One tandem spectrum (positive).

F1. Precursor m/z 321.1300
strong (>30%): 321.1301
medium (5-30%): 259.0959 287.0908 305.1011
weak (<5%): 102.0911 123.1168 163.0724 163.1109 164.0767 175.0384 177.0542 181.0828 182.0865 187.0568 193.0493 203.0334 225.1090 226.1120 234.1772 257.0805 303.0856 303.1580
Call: Ion formula probably C15H22NaO6+. This ion alone may not settle the call. RT 198 s.

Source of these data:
Species: Alternaria
Acquired on: Q Exactive
Preparation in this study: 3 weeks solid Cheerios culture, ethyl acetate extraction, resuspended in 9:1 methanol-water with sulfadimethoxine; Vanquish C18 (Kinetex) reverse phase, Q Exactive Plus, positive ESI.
Extract: ethyl acetate
Method: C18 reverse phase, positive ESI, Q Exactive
Time: 3 weeks
Material: fungal culture extract
Dataset: Chemical and Genetic Fungal Diversity
